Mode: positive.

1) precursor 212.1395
82.066/88 C5H8N+ (loss of C5H10N2O2)
83.061/133 C4H7N2+ (loss of C6H11NO2)
84.081/91 C5H10N+ (loss of C5H8N2O2)
96.081/126 C6H10N+ (loss of C4H8N2O2)
97.077/146 C5H9N2+ (loss of C5H9NO2)
100.076/99 C5H10NO+ (loss of C5H8N2O)
108.081/104 C7H10N+ (loss of C3H8N2O2)
112.076/108 C6H10NO+ (loss of C4H8N2O)
127.087/104 C6H11N2O+ (loss of C4H7NO)
138.091/86 C8H12NO+ (loss of C2H6N2O)
140.108/95 C8H14NO+ (loss of C2H4N2O)
141.103/99 C7H13N2O+ (loss of C3H5NO)
153.103/204 C8H13N2O+ (loss of C2H5NO)
153.139/105 C9H17N2+ (loss of CHNO2)
165.103/105 C9H13N2O+ (loss of CH5NO)
167.082/97 C8H11N2O2+ (loss of C2H7N)
167.118/163 C9H15N2O+ (loss of CH3NO)
182.130/90 C9H16N3O+ (loss of CH2O)
194.130/236 C10H16N3O+ (loss of H2O)
194.167/88
195.150/178
212.141/1000 precursor
Tentative composition C10H18N3O2+. Confidence 0.81. tR 29 s.

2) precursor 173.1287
84.081/61 C5H10N+ (loss of C3H7NO2)
84.960/83
86.060/59 C4H8NO+ (loss of C4H9NO)
86.097/93 C5H12N+ (loss of C3H5NO2)
88.076/70 C4H10NO+ (loss of C4H7NO)
90.904/173
90.948/71
100.076/101 C5H10NO+ (loss of C3H7NO)
100.113/218 C6H14N+ (loss of C2H3NO2)
114.092/98 C6H12NO+ (loss of C2H5NO)
128.107/89 C7H14NO+ (loss of CH3NO)
128.144/142
131.930/129
143.118/65 C7H15N2O+ (loss of CH2O)
145.101/58
149.941/389
149.960/78
155.082/81
155.118/222 C8H15N2O+ (loss of H2O)
156.101/74
156.138/70
173.128/1000 precursor
Tentative composition C8H17N2O2+. The call may need more than this one scan. Confidence 0.51. tR 30 s.
Structure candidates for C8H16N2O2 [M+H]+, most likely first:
1-[4-(2-hydroxyethyl)piperazin-1-yl]ethanone, CC(=O)N1CCN(CCO)CC1 0.12
other 0.88

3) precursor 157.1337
83.050/80 C5H7O+ (loss of C3H10N2)
84.081/82 C5H10N+ (loss of C3H7NO)
86.097/302 C5H12N+ (loss of C3H5NO)
93.071/80 C7H9+ (loss of CH8N2O)
97.029/109
97.065/128 C6H9O+ (loss of C2H8N2)
98.097/87 C6H12N+ (loss of C2H5NO)
100.076/93 C5H10NO+ (loss of C3H7N)
100.113/360 C6H14N+ (loss of C2H3NO)
105.955/84
111.081/114 C7H11O+ (loss of CH6N2)
112.076/88 C6H10NO+ (loss of C2H7N)
114.128/189 C7H16N+ (loss of HNCO)
126.956/240
128.107/108 C7H14NO+ (loss of CH3N)
133.950/149
139.075/88
139.087/177
139.123/99 C8H15N2+ (loss of H2O)
140.107/100 C8H14NO+ (loss of NH3)
144.966/103
157.134/1000 precursor
Tentative composition C8H17N2O+. Confidence 0.78. tR 31 s.

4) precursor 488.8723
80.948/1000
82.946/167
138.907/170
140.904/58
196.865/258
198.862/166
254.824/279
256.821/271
Likely inorganic or metal-containing ion. Confidence 0.80. tR 36 s.

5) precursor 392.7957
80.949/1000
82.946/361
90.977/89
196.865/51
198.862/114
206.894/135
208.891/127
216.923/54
Likely inorganic or metal-containing ion. Confidence 0.80. tR 44 s.

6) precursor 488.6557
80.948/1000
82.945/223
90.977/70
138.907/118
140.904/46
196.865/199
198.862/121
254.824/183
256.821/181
Likely inorganic or metal-containing ion. Confidence 0.80. tR 44 s.

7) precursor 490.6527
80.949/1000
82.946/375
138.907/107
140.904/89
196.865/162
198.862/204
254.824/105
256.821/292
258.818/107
Likely inorganic or metal-containing ion. Confidence 0.80. tR 46 s.

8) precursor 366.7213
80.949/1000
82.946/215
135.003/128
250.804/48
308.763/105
Likely inorganic or metal-containing ion. Confidence 0.80. tR 47 s.

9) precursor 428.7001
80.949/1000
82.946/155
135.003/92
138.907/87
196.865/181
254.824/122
Likely inorganic or metal-containing ion. Confidence 0.80. tR 47 s.

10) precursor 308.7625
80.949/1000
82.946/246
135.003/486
Likely inorganic or metal-containing ion. Confidence 0.65. tR 48 s.

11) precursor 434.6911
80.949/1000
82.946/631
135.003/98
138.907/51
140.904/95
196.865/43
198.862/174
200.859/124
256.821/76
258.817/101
Likely inorganic or metal-containing ion. Confidence 0.80. tR 50 s.

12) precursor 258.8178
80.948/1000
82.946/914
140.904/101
Likely inorganic or metal-containing ion. Confidence 0.80. tR 50 s.

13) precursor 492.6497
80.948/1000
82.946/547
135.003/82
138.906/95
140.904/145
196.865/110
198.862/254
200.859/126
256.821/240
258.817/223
Likely inorganic or metal-containing ion. Confidence 0.80. tR 50 s.

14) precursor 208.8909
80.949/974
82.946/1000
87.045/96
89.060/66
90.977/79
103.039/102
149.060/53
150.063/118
Likely inorganic or metal-containing ion. Confidence 0.80. tR 51 s.

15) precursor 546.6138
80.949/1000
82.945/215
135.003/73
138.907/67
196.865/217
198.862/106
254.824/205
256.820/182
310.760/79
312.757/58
Likely inorganic or metal-containing ion. Confidence 0.80. tR 51 s.

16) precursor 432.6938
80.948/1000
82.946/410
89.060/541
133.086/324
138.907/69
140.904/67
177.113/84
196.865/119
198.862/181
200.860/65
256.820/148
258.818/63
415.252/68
Likely inorganic or metal-containing ion. Confidence 0.80. tR 52 s.

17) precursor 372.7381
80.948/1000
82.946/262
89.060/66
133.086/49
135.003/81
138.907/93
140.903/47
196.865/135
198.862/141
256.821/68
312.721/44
Likely inorganic or metal-containing ion. Confidence 0.80. tR 53 s.

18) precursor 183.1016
81.071/152 C6H9+ (loss of C4H6O3)
93.070/256 C7H9+ (loss of C3H6O3)
95.050/123 C6H7O+ (loss of C4H8O2)
95.086/308 C7H11+ (loss of C3H4O3)
97.065/229 C6H9O+ (loss of C4H6O2)
99.045/1000 C5H7O2+ (loss of C5H8O)
109.065/103 C7H9O+ (loss of C3H6O2)
109.101/164 C8H13+ (loss of C2H2O3)
113.964/671
119.086/202 C9H11+ (loss of CH2O2 + H2O)
123.081/619 C8H11O+ (loss of C2H4O2)
125.060/536 C7H9O2+ (loss of C3H6O)
127.076/195 C7H11O2+ (loss of C3H4O)
131.975/201
137.096/460 C9H13O+ (loss of CH2O2)
141.091/116 C8H13O2+ (loss of C2H2O)
141.959/103
147.081/172 C10H11O+ (loss of 2 H2O)
155.107/232 C9H15O2+ (loss of CO)
159.969/94
165.091/544 C10H13O2+ (loss of H2O)
183.102/475 precursor
C10H15O3+; most likely C10H14O3 as [M+H]+. No structure assigned. Confidence 0.84. tR 180 s.

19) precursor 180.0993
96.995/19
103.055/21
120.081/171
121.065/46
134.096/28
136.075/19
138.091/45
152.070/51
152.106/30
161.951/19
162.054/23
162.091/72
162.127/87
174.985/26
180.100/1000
No formula scored well. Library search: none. tR 187 s.

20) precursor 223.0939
81.070/23 C6H9+ (loss of C4H7NaO4)
87.044/32 C4H7O2+ (loss of C6H9NaO2)
89.060/483 C4H9O2+ (loss of C6H7NaO2)
93.070/28 C7H9+ (loss of C3H7NaO4)
103.076/98 C5H11O2+ (loss of C5H5NaO2)
107.086/28 C8H11+ (loss of C2H5NaO4)
109.065/27 C7H9O+ (loss of C3H7NaO3)
117.091/47 C6H13O2+ (loss of C4H3NaO2)
121.101/39 C9H13+ (loss of CH3NaO4)
123.081/26 C8H11O+ (loss of C2H5NaO3)
133.101/25
135.081/38 C9H11O+ (loss of CH5NaO3)
139.075/30
149.024/30
149.097/36 C10H13O+ (loss of H3NaO3)
159.117/31
163.075/44 C10H11O2+ (loss of H5NaO2)
163.111/46
177.091/42
205.083/111
205.122/36
223.094/1000 precursor
Tentative composition C10H16NaO4+. Confidence 0.67. tR 200 s.

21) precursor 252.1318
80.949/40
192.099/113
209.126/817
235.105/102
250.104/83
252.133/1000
Precursor loses NH3 to 235.105, HNCO to 209.126. Ranked ion formulas (unconfirmed): C10H19N3NaO3+ (36% of fragment height). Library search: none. tR 225 s.

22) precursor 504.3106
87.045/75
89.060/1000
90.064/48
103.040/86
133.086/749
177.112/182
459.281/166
Likely undecaethylene glycol, OCCOCCOCCOCCOCCOCCOCCOCCOCCOCCOCCO (C22H46O12, [M+H]+). What was isolated is the M+1 isotope of that ion. Confidence 0.77. tR 246 s.

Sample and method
Instrument: Q Exactive
Run type: blank
Title: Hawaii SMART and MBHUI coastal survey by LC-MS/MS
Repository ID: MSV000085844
